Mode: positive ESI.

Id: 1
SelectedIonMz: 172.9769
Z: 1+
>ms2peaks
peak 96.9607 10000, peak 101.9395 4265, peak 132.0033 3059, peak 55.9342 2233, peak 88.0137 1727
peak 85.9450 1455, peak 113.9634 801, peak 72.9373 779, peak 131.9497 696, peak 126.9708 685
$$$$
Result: Reads as inorganic or metal-containing ion. Retention 0.0 min.

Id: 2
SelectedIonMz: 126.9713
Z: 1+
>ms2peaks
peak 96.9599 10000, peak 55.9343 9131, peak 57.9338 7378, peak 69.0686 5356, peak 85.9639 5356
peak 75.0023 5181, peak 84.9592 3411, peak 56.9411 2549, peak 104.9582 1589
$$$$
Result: Reads as inorganic or metal-containing ion. Retention 0.3 min.

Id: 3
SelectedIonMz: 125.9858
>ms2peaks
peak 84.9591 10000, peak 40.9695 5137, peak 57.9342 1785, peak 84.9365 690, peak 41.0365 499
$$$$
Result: Reads as inorganic or metal-containing ion. This scan alone may not settle the call. Retention 0.3 min.

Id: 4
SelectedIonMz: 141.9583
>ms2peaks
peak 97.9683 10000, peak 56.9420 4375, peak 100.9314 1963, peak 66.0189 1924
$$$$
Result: Reads as inorganic or metal-containing ion. Retention 0.4 min.

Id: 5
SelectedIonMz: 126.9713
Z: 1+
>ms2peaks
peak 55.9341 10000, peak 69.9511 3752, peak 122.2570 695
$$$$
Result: Tentative composition C3H5Cl2O+. This scan alone may not settle the call. Much of the strong signal is not assigned to this ion. Retention 0.4 min.

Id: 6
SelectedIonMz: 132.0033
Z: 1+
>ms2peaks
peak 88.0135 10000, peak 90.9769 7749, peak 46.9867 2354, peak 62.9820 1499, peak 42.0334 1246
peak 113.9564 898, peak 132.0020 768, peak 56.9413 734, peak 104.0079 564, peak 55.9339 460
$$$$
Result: Reads as inorganic or metal-containing ion. This scan alone may not settle the call. Retention 0.5 min.

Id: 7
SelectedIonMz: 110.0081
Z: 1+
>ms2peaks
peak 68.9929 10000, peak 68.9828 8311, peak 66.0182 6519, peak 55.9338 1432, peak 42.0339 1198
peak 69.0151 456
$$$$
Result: Tentative composition CH4NO5+. Much of the strong signal is not assigned to this ion. Retention 0.5 min.

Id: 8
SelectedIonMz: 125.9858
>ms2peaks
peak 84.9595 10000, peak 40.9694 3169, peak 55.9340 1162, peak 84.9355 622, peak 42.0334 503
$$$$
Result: Reads as inorganic or metal-containing ion. Retention 0.7 min.

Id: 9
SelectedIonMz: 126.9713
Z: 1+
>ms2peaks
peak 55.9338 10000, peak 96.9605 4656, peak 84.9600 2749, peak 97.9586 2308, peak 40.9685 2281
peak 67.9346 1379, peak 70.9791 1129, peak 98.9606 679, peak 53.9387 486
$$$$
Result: Tentative composition C3H5Cl2O+. This scan alone may not settle the call. Much of the strong signal is not assigned to this ion. Retention 0.7 min.

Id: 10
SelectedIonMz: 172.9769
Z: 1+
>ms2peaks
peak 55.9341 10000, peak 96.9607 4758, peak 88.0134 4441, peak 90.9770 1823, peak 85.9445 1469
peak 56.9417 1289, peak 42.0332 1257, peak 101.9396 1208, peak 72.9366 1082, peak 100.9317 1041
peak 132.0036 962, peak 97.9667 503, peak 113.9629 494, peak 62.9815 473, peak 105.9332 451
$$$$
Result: Reads as inorganic or metal-containing ion. Retention 1.0 min.

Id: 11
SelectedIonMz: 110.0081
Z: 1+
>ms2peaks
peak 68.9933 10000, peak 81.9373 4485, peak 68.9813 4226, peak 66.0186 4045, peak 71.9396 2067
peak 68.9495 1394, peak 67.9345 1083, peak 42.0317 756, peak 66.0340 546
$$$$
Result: Tentative composition CH4NO5+. Much of the strong signal is not assigned to this ion. Retention 1.1 min.

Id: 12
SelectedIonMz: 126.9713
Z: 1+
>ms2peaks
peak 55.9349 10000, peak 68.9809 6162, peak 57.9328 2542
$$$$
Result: Tentative composition C3H5Cl2O+. This scan alone may not settle the call. Much of the strong signal is not assigned to this ion. Retention 1.3 min.

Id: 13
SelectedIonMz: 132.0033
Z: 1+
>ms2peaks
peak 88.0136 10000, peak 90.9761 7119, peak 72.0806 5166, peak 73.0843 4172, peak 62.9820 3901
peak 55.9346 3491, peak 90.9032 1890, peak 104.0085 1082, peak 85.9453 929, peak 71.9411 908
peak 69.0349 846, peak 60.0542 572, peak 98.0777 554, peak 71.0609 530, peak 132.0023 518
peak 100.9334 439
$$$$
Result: Reads as inorganic or metal-containing ion. This scan alone may not settle the call. Retention 1.3 min.

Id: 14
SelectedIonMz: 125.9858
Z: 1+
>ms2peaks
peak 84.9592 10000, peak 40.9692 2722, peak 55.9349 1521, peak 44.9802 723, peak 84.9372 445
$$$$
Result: Reads as inorganic or metal-containing ion. Retention 1.4 min.

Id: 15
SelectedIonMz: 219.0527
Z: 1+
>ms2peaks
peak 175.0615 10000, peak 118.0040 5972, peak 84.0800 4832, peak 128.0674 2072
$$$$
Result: Tentative composition C8H12ClN2O3+. This scan alone may not settle the call. Retention 1.4 min.

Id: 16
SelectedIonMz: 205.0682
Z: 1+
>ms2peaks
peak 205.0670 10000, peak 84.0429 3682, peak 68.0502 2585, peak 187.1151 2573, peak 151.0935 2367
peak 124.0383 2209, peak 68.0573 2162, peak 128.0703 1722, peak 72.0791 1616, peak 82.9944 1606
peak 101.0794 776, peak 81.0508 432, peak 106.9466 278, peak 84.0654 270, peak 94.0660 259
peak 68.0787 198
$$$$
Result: Tentative composition C6H14NaO6+. This scan alone may not settle the call. Much of the strong signal is not assigned to this ion. Retention 1.5 min.

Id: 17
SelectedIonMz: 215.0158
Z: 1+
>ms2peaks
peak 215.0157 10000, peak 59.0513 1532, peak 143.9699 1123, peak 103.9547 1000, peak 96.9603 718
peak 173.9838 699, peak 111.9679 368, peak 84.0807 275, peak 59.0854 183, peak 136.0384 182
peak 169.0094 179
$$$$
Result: Precursor loses CH2O2 to 169.0094. Retention 1.9 min.

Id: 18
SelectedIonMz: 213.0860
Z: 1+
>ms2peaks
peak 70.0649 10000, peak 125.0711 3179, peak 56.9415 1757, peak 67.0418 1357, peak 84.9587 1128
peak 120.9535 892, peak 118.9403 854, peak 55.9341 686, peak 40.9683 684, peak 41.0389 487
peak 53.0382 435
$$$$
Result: Tentative composition C9H13N2O4+. This scan alone may not settle the call. Retention 2.2 min.
Peaks: 41.0389: C3H5+ (loss of C6H8N2O4) | 53.0382: C4H5+ (loss of C5H8N2O4) | 70.0649: C4H8N+ (loss of C5H5NO4) | 125.0711: C6H9N2O+ (loss of C3H4O3)

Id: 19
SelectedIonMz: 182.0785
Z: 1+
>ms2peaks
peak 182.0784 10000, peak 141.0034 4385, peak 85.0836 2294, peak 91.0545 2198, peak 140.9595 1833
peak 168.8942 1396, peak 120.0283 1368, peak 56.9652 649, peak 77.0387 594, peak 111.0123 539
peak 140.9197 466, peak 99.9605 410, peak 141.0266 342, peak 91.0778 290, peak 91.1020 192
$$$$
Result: Tentative composition C7H13NNaO3+. This scan alone may not settle the call. Retention 2.4 min.

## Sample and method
Sample origin: Aspergillus section Flavi
Mass spectrometer: Agilent Quadrupole Time-of-Flight LC/MS
Sample metadata: time: 7 days; medium: Czapek yeast agar (CYA); material: agar culture plugs; extract: isopropanol:ethyl acetate (1:3) with 1% formic acid
Study: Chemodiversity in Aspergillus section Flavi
